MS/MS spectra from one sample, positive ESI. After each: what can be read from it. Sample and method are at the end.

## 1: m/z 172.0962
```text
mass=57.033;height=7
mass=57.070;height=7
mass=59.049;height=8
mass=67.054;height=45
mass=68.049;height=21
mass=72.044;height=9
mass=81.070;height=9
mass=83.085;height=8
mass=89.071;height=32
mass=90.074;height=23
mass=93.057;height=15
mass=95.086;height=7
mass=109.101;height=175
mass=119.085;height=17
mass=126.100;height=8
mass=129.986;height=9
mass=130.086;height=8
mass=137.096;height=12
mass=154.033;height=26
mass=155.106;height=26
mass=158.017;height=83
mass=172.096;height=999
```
Best ion formula, uncertain: C8H14NO3+. This ion alone may not settle the call. Elutes at 12.9 min.

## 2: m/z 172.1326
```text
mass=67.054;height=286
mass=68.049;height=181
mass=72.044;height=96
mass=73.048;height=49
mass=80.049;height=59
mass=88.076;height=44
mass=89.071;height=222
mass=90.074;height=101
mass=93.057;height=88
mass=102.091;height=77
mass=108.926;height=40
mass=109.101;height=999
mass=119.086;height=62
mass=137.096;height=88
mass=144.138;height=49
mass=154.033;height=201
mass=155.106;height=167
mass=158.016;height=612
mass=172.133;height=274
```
Losses from the precursor: NH3 to 155.106. Ion C9H18NO2+, likely [M+H]+ of C9H17NO2; structure open. Elutes at 12.9 min.
Ranked candidates for C9H17NO2 [M+H]+: 0.35 gabapentin, NCC1(CC(=O)O)CCCCC1; 0.04 5-butylpyrrolidine-2-carboxylic acid, CCCCC1CCC(C(=O)O)N1; 0.61 other

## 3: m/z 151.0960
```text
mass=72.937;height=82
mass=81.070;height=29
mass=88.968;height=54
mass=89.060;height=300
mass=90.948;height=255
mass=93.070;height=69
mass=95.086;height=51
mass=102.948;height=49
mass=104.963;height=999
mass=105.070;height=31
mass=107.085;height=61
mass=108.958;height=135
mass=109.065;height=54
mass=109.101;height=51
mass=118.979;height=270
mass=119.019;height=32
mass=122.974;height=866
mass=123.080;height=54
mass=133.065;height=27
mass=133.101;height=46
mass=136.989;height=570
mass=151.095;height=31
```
Ion C6H15O4+, likely [M+H]+ of C6H14O4; structure open. Much of the strong signal is not assigned to this ion. Elutes at 12.9 min.

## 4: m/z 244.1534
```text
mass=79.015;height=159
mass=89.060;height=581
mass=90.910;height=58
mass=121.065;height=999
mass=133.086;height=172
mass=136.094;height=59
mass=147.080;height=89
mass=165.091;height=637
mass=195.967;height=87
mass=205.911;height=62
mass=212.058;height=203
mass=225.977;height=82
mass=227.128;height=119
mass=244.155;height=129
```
Losses from the precursor: NH3 to 227.128. [M+NH4]+ of C12H18O4; best candidate, uncertain: 2-[2-(2-phenoxyethoxy)ethoxy]ethanol, OCCOCCOCCOc1ccccc1. Likely class: Phenol ethers. Elutes at 13.0 min.
Ranked candidates for C12H18O4 [M+NH4]+: 0.63 2-[2-(2-phenoxyethoxy)ethoxy]ethanol, OCCOCCOCCOc1ccccc1; 0.37 other

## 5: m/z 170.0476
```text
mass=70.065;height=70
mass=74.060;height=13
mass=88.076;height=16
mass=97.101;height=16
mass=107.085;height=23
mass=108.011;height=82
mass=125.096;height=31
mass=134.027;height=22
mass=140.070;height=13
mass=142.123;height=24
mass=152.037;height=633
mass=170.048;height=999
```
Losses from the precursor: H2O to 152.037. [M+H]+ of C4H11NO4S; best candidate, uncertain: 2-(2-hydroxyethylamino)ethanesulfonic acid, O=S(=O)(O)CCNCCO. Likely class: Organic sulfonic acids and derivatives. Elutes at 13.0 min.
Ranked candidates for C4H11NO4S [M+H]+: 0.57 2-(2-hydroxyethylamino)ethanesulfonic acid, O=S(=O)(O)CCNCCO; 0.43 other

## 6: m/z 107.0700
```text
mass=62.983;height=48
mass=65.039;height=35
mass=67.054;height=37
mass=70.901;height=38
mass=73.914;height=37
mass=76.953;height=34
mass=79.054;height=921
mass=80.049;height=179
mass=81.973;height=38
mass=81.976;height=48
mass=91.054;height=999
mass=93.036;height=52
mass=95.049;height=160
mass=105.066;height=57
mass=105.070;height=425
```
Ion C4H11O3+, likely [M+H]+ of C4H10O3; structure open. Elutes at 13.0 min.

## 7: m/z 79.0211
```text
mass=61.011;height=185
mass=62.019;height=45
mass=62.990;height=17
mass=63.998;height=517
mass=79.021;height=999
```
Losses from the precursor: H2O to 61.011. Dimethyl sulfoxide, C[S+](C)[O-]; C2H6OS, [M+H]+. No standard was run. Elutes at 13.0 min.
Ranked candidates for C2H6OS [M+H]+: 0.90 Dimethyl sulfoxide, C[S+](C)[O-]; 0.10 other

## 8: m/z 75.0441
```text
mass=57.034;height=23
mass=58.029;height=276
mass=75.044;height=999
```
Ion C3H7O2+, likely [M+H]+ of C3H6O2; structure open. Elutes at 13.0 min.

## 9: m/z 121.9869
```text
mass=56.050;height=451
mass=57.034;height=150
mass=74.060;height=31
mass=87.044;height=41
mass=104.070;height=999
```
Unassigned. Elutes at 13.0 min.

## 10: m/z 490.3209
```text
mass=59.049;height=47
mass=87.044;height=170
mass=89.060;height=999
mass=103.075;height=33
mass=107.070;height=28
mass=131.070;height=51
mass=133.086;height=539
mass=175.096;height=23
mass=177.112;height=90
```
[M+NH4]+ of C21H44O11, probably COCCOCCOCCOCCOCCOCCOCCOCCOCCOCCO. Elutes at 13.0 min.
Ranked candidates for C21H44O11 [M+NH4]+: 0.72 COCCOCCOCCOCCOCCOCCOCCOCCOCCOCCO; 0.28 other

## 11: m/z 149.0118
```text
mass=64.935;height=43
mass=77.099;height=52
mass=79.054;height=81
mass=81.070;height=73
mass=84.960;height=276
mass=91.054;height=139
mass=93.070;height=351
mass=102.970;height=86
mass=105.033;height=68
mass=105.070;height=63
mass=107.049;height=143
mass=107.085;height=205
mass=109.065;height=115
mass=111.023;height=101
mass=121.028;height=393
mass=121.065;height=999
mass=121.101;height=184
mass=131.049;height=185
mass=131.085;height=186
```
No annotation. Elutes at 13.0 min.

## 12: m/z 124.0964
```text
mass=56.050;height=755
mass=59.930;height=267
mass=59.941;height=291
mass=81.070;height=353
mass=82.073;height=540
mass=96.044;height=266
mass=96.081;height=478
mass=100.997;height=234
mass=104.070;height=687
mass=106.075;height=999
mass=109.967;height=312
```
Best ion formula, uncertain: C4H14NO3+. This ion alone may not settle the call. Elutes at 13.0 min.

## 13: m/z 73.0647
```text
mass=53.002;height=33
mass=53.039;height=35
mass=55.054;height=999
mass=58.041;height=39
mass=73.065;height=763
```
Losses from the precursor: H2O to 55.054. Ion C4H9O+, likely [M+H]+ of C4H8O; structure open. Likely class: Organooxygen compounds. Elutes at 13.0 min.
Ranked candidates for C4H8O [M+H]+: 0.47 Butanone, CCC(C)=O; 0.11 2-methylpropanal, CC(C)C=O; 0.42 other

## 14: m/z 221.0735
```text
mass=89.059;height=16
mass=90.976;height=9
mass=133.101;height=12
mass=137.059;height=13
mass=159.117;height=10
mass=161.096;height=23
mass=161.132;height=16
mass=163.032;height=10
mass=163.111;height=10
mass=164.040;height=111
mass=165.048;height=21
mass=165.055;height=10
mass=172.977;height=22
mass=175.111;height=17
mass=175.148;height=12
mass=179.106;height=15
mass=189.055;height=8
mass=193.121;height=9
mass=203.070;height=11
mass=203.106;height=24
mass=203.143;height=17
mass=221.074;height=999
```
Best ion formula, uncertain: C11H13N2OS+. This spectrum alone may not be enough to confirm it. Elutes at 13.0 min.

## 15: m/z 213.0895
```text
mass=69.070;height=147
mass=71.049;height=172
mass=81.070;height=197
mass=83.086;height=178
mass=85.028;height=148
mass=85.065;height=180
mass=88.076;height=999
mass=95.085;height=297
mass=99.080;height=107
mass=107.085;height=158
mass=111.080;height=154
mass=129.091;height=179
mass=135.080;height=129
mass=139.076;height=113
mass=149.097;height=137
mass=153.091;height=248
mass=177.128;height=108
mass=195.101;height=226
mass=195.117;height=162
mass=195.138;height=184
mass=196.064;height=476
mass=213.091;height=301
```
Losses from the precursor: NH3 to 196.064. By mass alone: 95.085 C7H11+, 88.076 C4H10NO+, 81.070 C6H9+. Tentative formulas, best first: C6H17N2O4S+ (score 0.15, explains 46%). Elutes at 13.1 min.

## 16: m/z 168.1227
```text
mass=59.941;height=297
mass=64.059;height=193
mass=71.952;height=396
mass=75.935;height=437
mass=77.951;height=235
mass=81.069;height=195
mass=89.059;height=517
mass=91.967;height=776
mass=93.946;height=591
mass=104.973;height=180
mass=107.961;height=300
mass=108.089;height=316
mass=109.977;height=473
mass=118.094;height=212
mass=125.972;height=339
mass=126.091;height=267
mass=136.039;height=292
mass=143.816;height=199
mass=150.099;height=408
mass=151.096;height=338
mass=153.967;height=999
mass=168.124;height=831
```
Losses from the precursor: NH3 to 151.096. Best ion formula, uncertain: C6H18NO4+. This ion alone may not settle the call. Elutes at 13.1 min.

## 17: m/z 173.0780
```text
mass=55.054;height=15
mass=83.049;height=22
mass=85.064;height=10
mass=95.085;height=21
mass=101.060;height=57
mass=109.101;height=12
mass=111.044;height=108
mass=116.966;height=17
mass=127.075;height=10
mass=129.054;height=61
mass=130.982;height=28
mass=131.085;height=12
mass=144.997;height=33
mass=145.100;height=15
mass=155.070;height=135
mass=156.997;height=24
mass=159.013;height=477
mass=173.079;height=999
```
Best ion formula, uncertain: C6H14NaO4+. This spectrum alone may not be enough to confirm it. Elutes at 13.1 min.

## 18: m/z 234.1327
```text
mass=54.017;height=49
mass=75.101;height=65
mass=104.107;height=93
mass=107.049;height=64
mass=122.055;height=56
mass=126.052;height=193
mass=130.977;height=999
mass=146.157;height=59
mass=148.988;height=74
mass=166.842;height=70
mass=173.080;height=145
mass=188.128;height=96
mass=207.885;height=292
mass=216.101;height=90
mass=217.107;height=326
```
Losses from the precursor: NH3 to 217.107. Best ion formula, uncertain: C10H20NO5+. A better scan would help confirm this. Elutes at 13.1 min.

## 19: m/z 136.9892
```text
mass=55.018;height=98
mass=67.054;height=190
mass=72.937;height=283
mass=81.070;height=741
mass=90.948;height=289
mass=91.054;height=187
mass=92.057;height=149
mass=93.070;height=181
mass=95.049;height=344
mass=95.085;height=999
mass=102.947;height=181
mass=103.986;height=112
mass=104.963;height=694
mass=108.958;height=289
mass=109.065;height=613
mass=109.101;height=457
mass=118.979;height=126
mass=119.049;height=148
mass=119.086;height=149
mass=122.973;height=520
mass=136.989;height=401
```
Reads as iron adduct ion (FeC2H9O3+). Elutes at 13.1 min.

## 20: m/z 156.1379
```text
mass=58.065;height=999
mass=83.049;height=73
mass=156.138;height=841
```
[M+H]+ of C9H17NO; a weak lead is Triacetonamine, CC1(C)CC(=O)CC(C)(C)N1 or something close to it. Likely class: Piperidines. Elutes at 13.1 min.
Ranked candidates for C9H17NO [M+H]+: 0.45 Triacetonamine, CC1(C)CC(=O)CC(C)(C)N1; 0.55 other

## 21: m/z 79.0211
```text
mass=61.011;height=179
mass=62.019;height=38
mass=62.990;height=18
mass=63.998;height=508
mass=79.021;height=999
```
Losses from the precursor: H2O to 61.011. Dimethyl sulfoxide, C[S+](C)[O-]; C2H6OS, [M+H]+. No standard was run. Elutes at 13.2 min.
Ranked candidates for C2H6OS [M+H]+: 0.90 Dimethyl sulfoxide, C[S+](C)[O-]; 0.10 other

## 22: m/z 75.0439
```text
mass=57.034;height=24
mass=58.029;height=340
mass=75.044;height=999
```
Ion C3H7O2+, likely [M+H]+ of C3H6O2; structure open. Elutes at 13.2 min.

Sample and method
Instrument: Q Exactive HF
Study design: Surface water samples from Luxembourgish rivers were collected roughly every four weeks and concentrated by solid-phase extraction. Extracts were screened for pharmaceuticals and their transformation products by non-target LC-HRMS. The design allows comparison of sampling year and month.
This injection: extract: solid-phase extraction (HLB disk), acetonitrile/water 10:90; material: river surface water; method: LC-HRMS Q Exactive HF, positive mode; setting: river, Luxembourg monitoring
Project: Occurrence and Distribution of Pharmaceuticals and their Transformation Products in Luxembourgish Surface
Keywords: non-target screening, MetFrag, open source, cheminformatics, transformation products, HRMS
